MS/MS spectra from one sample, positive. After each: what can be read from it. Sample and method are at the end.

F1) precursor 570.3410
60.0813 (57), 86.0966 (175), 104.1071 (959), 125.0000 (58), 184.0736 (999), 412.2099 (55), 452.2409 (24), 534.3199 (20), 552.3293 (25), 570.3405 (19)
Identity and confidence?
Tentatively the lipid LPC 18:1;O3 (C26H52NO10P, [M+H]+). RT 6.8 min.
Peak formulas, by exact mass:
60.0813 C3H10N+
86.0966 C5H12N+
104.1071 C5H14NO+
125.0000 C2H6O4P+
184.0736 C5H15NO4P+
412.2099 C17H35NO8P+
570.3405 C26H53NO10P+ (precursor)

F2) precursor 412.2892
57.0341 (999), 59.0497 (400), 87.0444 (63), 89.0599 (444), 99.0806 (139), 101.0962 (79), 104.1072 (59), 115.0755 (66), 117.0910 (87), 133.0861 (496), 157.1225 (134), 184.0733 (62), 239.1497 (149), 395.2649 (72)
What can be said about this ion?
Small ions: 157.1225 C9H17O2+, 133.0861 C6H13O3+, 117.0910 C6H13O2+, 115.0755 C6H11O2+, 104.1072 C5H14NO+, 101.0962 C6H13O+, 99.0806 C6H11O+, 89.0599 C4H9O2+, 87.0444 C4H7O2+, 59.0497 C3H7O+, 57.0341 C3H5O+. Commonly read as 133.0861 (polyethylene glycol unit), 89.0599 (polyethylene glycol unit), though other structures fit. Tentative formulas, best first: C19H42NO8+ (100% of fragment height). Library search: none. RT 6.8 min.

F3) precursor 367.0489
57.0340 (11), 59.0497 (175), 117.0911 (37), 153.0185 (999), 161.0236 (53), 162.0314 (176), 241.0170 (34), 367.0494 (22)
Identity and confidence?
Tentative formulas, best first: C16H15O8S+ (100% of fragment height). Top candidate: [M+H]+ of C16H14O8S. Under C16H15O8S+: main product ions: 161.0236 C9H5O3+, 153.0185 C7H5O4+, 59.0497 C3H7O+. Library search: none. RT 6.7 min.

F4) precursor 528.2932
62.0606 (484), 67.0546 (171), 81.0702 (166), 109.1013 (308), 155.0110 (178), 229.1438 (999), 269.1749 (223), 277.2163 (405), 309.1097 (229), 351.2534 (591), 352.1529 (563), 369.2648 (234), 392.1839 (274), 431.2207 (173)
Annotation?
Ion formula probably C23H47NO10P+. RT 6.8 min.
Peak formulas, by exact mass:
62.0606 C2H8NO+
67.0546 C5H7+
81.0702 C6H9+
109.1013 C8H13+
155.0110 C3H8O5P+
229.1438 C12H21O4+
269.1749 C15H25O4+
277.2163 C18H29O2+
309.1097 C12H22O7P+
351.2534 C21H35O4+
352.1529 C14H27NO7P+
369.2648 C21H37O5+
431.2207 C21H36O7P+

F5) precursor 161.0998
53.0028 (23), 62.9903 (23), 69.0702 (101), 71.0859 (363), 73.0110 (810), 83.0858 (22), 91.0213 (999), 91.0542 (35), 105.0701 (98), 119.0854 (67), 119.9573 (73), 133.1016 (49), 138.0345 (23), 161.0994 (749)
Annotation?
Likely formula C8H16OS ([M+H]+, ion C8H17OS+). RT 6.5 min.
Structure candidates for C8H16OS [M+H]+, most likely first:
0.22 2-Methyl-4-propyl-1,3-oxathiane, CCCC1CCOC(C)S1
0.08 2-(pentoxymethyl)thiirane, CCCCCOCC1CS1
0.70 other
Peak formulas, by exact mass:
69.0702 C5H9+
71.0859 C5H11+
73.0110 C3H5S+
91.0213 C3H7OS+
161.0994 C8H17OS+ (precursor)

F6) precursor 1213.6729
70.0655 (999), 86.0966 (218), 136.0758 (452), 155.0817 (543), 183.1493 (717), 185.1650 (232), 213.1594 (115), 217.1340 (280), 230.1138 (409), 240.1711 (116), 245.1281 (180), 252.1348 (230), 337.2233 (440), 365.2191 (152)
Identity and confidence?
Small ions: 155.0817 C7H11N2O2+, 136.0758 C8H10NO+, 86.0966 C5H12N+, 70.0655 C4H8N+. Commonly read as 136.0758 (tyrosine immonium), 86.0966 (leucine or isoleucine immonium), 70.0655 (proline immonium), though other structures fit. No confident formula. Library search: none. RT 6.3 min.

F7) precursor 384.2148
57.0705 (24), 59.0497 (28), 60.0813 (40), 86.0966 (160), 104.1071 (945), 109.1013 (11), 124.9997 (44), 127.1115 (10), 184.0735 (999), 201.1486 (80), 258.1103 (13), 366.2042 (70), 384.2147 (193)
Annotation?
Tentatively the lipid LPC 8:0 (C16H34NO7P, [M+H]+). RT 6.6 min.
Peak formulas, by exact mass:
86.0966 C5H12N+
104.1071 C5H14NO+
124.9997 C2H6O4P+
184.0735 C5H15NO4P+
201.1486 C11H21O3+
366.2042 C16H33NO6P+
384.2147 C16H35NO7P+ (precursor)

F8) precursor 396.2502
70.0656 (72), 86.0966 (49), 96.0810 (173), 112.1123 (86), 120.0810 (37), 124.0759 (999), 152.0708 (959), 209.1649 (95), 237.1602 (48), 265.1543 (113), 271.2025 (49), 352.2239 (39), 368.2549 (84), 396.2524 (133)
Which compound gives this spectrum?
Ion formula probably C20H34N3O5+. RT 6.3 min.
Peak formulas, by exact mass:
70.0656 C4H8N+
86.0966 C5H12N+
96.0810 C6H10N+
112.1123 C7H14N+
124.0759 C7H10NO+
152.0708 C8H10NO2+
209.1649 C12H21N2O+
237.1602 C13H21N2O2+
265.1543 C14H21N2O3+
271.2025 C14H27N2O3+
368.2549 C19H34N3O4+
396.2524 C20H34N3O5+ (precursor)

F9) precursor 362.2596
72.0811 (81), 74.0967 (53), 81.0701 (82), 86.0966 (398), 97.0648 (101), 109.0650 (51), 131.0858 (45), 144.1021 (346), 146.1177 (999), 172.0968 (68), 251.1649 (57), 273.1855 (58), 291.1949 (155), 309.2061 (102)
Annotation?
Small ions: 146.1177 C7H16NO2+, 144.1021 C7H14NO2+, 109.0650 C7H9O+, 97.0648 C6H9O+, 86.0966 C5H12N+, 81.0701 C6H9+, 74.0967 C4H12N+, 72.0811 C4H10N+. Commonly read as 86.0966 (leucine or isoleucine immonium), though other structures fit. No confident formula. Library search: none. RT 6.7 min.

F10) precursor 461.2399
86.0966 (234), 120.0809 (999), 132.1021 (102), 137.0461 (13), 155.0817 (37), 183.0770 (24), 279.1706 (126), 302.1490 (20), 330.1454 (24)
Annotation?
Likely formula C23H32N4O6 ([M+H]+, ion C23H33N4O6+). RT 6.3 min.
Structure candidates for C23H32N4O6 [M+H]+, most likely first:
0.10 CC(C)CC(NC(=O)C(Cc1ccccc1)NC(=O)C(C)NC(=O)C1CCC(=O)N1)C(=O)O (in silico)
0.05 CCC(C)C(NC(=O)C(Cc1ccccc1)NC(=O)C(C)NC(=O)C1CCC(=O)N1)C(=O)O (in silico)
0.85 other
Peak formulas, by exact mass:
86.0966 C5H12N+
120.0809 C8H10N+
132.1021 C6H14NO2+
279.1706 C15H23N2O3+

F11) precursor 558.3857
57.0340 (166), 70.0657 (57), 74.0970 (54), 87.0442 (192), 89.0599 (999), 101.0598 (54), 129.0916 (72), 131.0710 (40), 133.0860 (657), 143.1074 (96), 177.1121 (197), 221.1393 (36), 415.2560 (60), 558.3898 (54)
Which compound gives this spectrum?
Tentative formulas, best first: C26H56NO11+ (83% of fragment height). Under C26H56NO11+: main product ions: 177.1121 C8H17O4+, 143.1074 C8H15O2+, 133.0860 C6H13O3+, 129.0916 C7H13O2+, 101.0598 C5H9O2+, 89.0599 C4H9O2+, 87.0442 C4H7O2+, 57.0340 C3H5O+. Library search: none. RT 6.7 min.

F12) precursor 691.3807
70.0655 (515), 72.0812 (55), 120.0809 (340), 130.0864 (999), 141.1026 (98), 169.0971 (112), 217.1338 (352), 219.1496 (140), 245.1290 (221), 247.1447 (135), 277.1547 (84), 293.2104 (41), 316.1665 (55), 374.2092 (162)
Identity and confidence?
Ion formula probably C37H51N6O7+. RT 6.4 min.
Structure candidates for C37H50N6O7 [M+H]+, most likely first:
0.15 CC(NC(=O)C(NC(=O)C(N)Cc1ccccc1)C(C)C)C(=O)N1CCCC1C(=O)NC(Cc1ccccc1)C(=O)N1CCCC1(C=O)CO
0.05 COC(=O)C1CCCN1C(=O)C(Cc1ccccc1)NC(=O)C1CCCN1C(=O)C(C)NC(=O)C(NC(=O)C(N)Cc1ccccc1)C(C)C (in silico)
0.80 other
Peak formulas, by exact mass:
70.0655 C4H8N+
72.0812 C4H10N+
120.0809 C8H10N+
130.0864 C6H12NO2+
141.1026 C7H13N2O+
169.0971 C8H13N2O2+
217.1338 C13H17N2O+
219.1496 C13H19N2O+
245.1290 C14H17N2O2+
247.1447 C14H19N2O2+
277.1547 C15H21N2O3+
316.1665 C17H22N3O3+

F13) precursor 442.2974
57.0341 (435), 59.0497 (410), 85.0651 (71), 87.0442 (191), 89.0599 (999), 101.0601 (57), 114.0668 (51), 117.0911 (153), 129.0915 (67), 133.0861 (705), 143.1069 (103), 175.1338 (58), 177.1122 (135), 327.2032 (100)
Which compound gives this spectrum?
Small ions: 143.1069 C8H15O2+, 133.0861 C6H13O3+, 129.0915 C7H13O2+, 117.0911 C6H13O2+, 101.0601 C5H9O2+, 89.0599 C4H9O2+, 87.0442 C4H7O2+, 85.0651 C5H9O+, 59.0497 C3H7O+, 57.0341 C3H5O+. Commonly read as 133.0861 (polyethylene glycol unit), 89.0599 (polyethylene glycol unit), though other structures fit. No confident formula. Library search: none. RT 6.4 min.

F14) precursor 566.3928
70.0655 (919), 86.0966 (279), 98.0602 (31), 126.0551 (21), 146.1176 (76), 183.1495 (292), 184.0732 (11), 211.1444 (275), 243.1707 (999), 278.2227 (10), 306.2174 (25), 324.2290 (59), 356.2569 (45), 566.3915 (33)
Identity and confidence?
Small ions: 146.1176 C7H16NO2+, 86.0966 C5H12N+, 70.0655 C4H8N+. Commonly read as 70.0655 (proline immonium), though other structures fit. No confident formula. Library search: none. RT 6.5 min.

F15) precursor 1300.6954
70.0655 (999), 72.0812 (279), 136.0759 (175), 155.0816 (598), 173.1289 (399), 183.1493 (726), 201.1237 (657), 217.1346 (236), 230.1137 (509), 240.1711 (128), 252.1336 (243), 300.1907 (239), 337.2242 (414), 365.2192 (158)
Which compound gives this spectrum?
Ion formula probably C64H94N13O16+. RT 6.5 min.
Peak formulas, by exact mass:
70.0655 C4H8N+
72.0812 C4H10N+
136.0759 C8H10NO+
155.0816 C7H11N2O2+
173.1289 C8H17N2O2+
183.1493 C10H19N2O+
201.1237 C9H17N2O3+
217.1346 C13H17N2O+
230.1137 C9H16N3O4+
240.1711 C12H22N3O2+
337.2242 C17H29N4O3+

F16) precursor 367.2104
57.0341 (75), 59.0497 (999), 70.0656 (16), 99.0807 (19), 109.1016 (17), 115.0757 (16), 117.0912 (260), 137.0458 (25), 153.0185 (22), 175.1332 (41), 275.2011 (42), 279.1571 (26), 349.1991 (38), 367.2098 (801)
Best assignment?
Likely formula C18H32O6 ([M+Na]+, ion C18H32NaO6+). RT 6.6 min.
Peak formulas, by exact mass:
57.0341 C3H5O+
59.0497 C3H7O+
117.0912 C6H13O2+
175.1332 C9H19O3+
275.2011 C18H27O2+
367.2098 C18H32NaO6+ (precursor)

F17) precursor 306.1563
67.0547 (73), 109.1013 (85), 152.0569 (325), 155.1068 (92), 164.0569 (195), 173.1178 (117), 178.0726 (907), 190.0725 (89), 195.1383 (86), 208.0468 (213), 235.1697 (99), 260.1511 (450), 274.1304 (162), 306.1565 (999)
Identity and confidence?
Losses from the precursor: CH4O to 274.1304, CH2O2 to 260.1511. Tentative formulas, best first: C14H20N5O3+ (86% of fragment height); C14H28NO2S2+ (78% of fragment height). Top candidate: [M+H]+ of C14H19N5O3. Under C14H20N5O3+: assigned ions: 274.1304 C13H16N5O2+, 260.1511 C13H18N5O+, 208.0468 C7H6N5O3+, 190.0725 C8H8N5O+, 178.0726 C7H8N5O+, 173.1178 C9H17O3+, 164.0569 C6H6N5O+, 155.1068 C9H15O2+, 152.0569 C5H6N5O+, 109.1013 C8H13+, 67.0547 C5H7+. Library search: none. RT 6.3 min.

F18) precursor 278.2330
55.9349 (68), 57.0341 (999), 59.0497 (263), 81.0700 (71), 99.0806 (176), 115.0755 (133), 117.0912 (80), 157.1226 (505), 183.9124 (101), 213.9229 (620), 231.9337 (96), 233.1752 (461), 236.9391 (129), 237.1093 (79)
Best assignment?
Losses from the precursor: C2H7N to 233.1752. Small ions: 117.0912 C6H13O2+, 59.0497 C3H7O+, 57.0341 C3H5O+. No confident formula. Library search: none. RT 6.5 min.

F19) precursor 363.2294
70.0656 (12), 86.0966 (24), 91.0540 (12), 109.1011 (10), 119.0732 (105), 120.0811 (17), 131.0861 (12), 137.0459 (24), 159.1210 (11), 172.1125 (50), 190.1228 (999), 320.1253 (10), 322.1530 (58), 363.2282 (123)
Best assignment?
Small ions: 172.1125 C12H14N+. Tentative formulas, best first: C20H31N2O4+ (79% of fragment height). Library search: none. RT 6.2 min.

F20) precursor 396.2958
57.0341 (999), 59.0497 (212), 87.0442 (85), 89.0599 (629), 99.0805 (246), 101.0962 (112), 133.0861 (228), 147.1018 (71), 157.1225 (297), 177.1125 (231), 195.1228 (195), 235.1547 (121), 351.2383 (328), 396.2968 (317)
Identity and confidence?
Losses from the precursor: C2H7N to 351.2383. Tentative formulas, best first: C19H42NO7+ (100% of fragment height). Under C19H42NO7+: peaks explained: 351.2383 C17H35O7+, 235.1547 C11H23O5+, 195.1228 C8H19O5+, 177.1125 C8H17O4+, 157.1225 C9H17O2+, 147.1018 C7H15O3+, 133.0861 C6H13O3+, 101.0962 C6H13O+, 99.0805 C6H11O+, 89.0599 C4H9O2+, 87.0442 C4H7O2+, 59.0497 C3H7O+, 57.0341 C3H5O+. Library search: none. RT 6.6 min.

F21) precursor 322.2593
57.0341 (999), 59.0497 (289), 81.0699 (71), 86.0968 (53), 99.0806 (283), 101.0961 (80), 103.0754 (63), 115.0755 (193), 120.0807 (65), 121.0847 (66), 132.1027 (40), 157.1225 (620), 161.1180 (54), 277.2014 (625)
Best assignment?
Losses from the precursor: C2H7N to 277.2014. Tentative formulas, best first: C16H36NO5+ (91% of fragment height). Under C16H36NO5+: fragment formulas: 277.2014 C14H29O5+, 161.1180 C8H17O3+, 157.1225 C9H17O2+, 115.0755 C6H11O2+, 103.0754 C5H11O2+, 101.0961 C6H13O+, 99.0806 C6H11O+, 81.0699 C6H9+, 59.0497 C3H7O+, 57.0341 C3H5O+. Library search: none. RT 6.8 min.

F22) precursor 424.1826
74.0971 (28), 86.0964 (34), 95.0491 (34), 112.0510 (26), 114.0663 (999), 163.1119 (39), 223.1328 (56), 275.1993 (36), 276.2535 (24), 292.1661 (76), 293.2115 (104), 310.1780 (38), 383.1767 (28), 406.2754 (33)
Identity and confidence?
Small ions: 114.0663 C4H8N3O+. Tentative formulas, best first: C18H26N5O7+ (72% of fragment height). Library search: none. RT 6.7 min.

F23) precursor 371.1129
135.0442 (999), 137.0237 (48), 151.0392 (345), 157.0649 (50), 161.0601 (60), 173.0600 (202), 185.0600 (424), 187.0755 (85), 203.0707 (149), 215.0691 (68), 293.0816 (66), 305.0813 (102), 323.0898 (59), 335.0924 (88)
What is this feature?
Tentatively Oc1c(C2OCC3C(c4ccc5c(c4)OCO5)OCC23)ccc2c1OCO2 or a related isomer (C20H18O7, [M+H]+). RT 6.8 min.
Structure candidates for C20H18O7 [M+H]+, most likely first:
0.30 sesamolin, c1cc2c(cc1OC1OCC3C(c4ccc5c(c4)OCO5)OCC13)OCO2
0.30 Episesaminol, Oc1cc2c(cc1C1OCC3C(c4ccc5c(c4)OCO5)OCC13)OCO2
0.05 Oc1cc(C2OCC3C(c4ccc5c(c4)OCO5)OCC23)cc2c1OCO2
0.05 Oc1c(C2OCC3C(c4ccc5c(c4)OCO5)OCC23)ccc2c1OCO2
0.05 c1cc2c(cc1C1OCC3C(COC3c3ccc4c(c3)OCO4)O1)OCO2
0.25 other
Peak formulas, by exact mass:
135.0442 C8H7O2+
137.0237 C7H5O3+
151.0392 C8H7O3+
157.0649 C11H9O+
161.0601 C10H9O2+
173.0600 C11H9O2+
185.0600 C12H9O2+
187.0755 C12H11O2+
203.0707 C12H11O3+
293.0816 C18H13O4+
305.0813 C19H13O4+
335.0924 C20H15O5+

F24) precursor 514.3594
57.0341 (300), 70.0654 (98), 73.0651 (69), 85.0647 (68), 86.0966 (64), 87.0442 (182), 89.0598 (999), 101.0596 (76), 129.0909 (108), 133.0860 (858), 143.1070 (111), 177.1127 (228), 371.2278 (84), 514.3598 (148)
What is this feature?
Likely formula C24H48O10 ([M+NH4]+, ion C24H52NO10+). RT 6.6 min.
Peak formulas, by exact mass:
57.0341 C3H5O+
73.0651 C4H9O+
85.0647 C5H9O+
87.0442 C4H7O2+
89.0598 C4H9O2+
101.0596 C5H9O2+
129.0909 C7H13O2+
133.0860 C6H13O3+
143.1070 C8H15O2+
177.1127 C8H17O4+
371.2278 C16H35O9+
514.3598 C24H52NO10+ (precursor)

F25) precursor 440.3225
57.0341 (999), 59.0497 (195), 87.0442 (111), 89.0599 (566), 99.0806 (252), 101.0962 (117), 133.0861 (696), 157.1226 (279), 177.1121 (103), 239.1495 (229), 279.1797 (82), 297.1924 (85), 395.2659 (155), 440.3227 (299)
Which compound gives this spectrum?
Losses from the precursor: C2H7N to 395.2659. Tentative formulas, best first: C21H46NO8+ (93% of fragment height). Under C21H46NO8+: assigned ions: 395.2659 C19H39O8+, 279.1797 C13H27O6+, 239.1495 C10H23O6+, 177.1121 C8H17O4+, 157.1226 C9H17O2+, 133.0861 C6H13O3+, 101.0962 C6H13O+, 99.0806 C6H11O+, 89.0599 C4H9O2+, 87.0442 C4H7O2+, 59.0497 C3H7O+, 57.0341 C3H5O+. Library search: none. RT 6.8 min.

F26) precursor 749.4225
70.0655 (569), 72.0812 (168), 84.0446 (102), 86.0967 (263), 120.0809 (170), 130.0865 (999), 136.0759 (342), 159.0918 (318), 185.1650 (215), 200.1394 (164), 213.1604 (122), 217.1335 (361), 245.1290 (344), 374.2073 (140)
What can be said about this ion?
Small ions: 159.0918 C10H11N2+, 136.0759 C8H10NO+, 130.0865 C6H12NO2+, 120.0809 C8H10N+, 86.0967 C5H12N+, 84.0446 C4H6NO+, 72.0812 C4H10N+, 70.0655 C4H8N+. Commonly read as 159.0918 (tryptophan immonium), 136.0759 (tyrosine immonium), 120.0809 (phenylalanine immonium), though other structures fit. Tentative formulas, best first: C39H61N2O12+ (91% of fragment height). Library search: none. RT 6.6 min.

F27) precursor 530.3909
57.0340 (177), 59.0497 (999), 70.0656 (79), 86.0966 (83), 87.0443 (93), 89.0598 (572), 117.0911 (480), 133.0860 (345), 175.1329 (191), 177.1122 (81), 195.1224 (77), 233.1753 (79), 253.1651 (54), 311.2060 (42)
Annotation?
Likely formula C25H52O10 ([M+NH4]+, ion C25H56NO10+). RT 6.7 min.
Peak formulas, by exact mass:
57.0340 C3H5O+
59.0497 C3H7O+
87.0443 C4H7O2+
89.0598 C4H9O2+
117.0911 C6H13O2+
133.0860 C6H13O3+
175.1329 C9H19O3+
177.1122 C8H17O4+
195.1224 C8H19O5+
233.1753 C12H25O4+
253.1651 C11H25O6+
311.2060 C14H31O7+

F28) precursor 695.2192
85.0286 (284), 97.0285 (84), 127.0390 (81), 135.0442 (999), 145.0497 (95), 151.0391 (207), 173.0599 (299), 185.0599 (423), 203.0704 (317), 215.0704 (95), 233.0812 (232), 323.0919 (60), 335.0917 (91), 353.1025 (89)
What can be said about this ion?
Tentatively OCC1OC(OC2C(O)C(CO)OC(Oc3cc4c(cc3C3OCC5C(c6ccc7c(c6)OCO7)OCC35)OCO4)C2O)C(O)C(O)C1O or a related isomer (C32H38O17, [M+H]+). RT 6.8 min.
Structure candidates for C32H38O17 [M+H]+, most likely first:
0.20 Neocuscutoside C, OCC1OC(OCC2OC(Oc3cc4c(cc3C3OCC5C(c6ccc7c(c6)OCO7)OCC35)OCO4)C(O)C(O)C2O)C(O)C(O)C1O
0.16 Sesaminol glucosyl-(1->2)-glucoside, OCC1OC(OC2C(Oc3cc4c(cc3C3OCC5C(c6ccc7c(c6)OCO7)OCC35)OCO4)OC(CO)C(O)C2O)C(O)C(O)C1O
0.07 OCC1OC(OC2C(CO)OC(Oc3cc4c(cc3C3OCC5C(c6ccc7c(c6)OCO7)OCC35)OCO4)C(O)C2O)C(O)C(O)C1O
0.04 OCC1OC(OC2C(O)C(CO)OC(Oc3cc4c(cc3C3OCC5C(c6ccc7c(c6)OCO7)OCC35)OCO4)C2O)C(O)C(O)C1O
0.53 other
Peak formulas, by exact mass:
85.0286 C4H5O2+
97.0285 C5H5O2+
127.0390 C6H7O3+
135.0442 C8H7O2+
145.0497 C6H9O4+
151.0391 C8H7O3+
173.0599 C11H9O2+
185.0599 C12H9O2+
203.0704 C12H11O3+
215.0704 C13H11O3+
233.0812 C13H13O4+
323.0919 C19H15O5+
335.0917 C20H15O5+
353.1025 C20H17O6+

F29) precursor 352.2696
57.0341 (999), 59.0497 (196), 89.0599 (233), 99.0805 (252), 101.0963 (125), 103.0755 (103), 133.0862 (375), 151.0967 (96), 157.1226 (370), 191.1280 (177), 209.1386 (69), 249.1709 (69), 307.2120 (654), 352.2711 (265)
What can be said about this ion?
Ion formula probably C17H38NO6+. RT 6.4 min.
Peak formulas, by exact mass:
57.0341 C3H5O+
59.0497 C3H7O+
89.0599 C4H9O2+
99.0805 C6H11O+
101.0963 C6H13O+
103.0755 C5H11O2+
133.0862 C6H13O3+
151.0967 C6H15O4+
157.1226 C9H17O2+
191.1280 C9H19O4+
209.1386 C9H21O5+
249.1709 C12H25O5+
307.2120 C15H31O6+
352.2711 C17H38NO6+ (precursor)

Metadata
Mass spectrometer: Q Exactive
Method: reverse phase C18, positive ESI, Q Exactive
Material: Burger
Extract: methanol-water 1:1
Project: Burger ingredients common human diet
Keywords: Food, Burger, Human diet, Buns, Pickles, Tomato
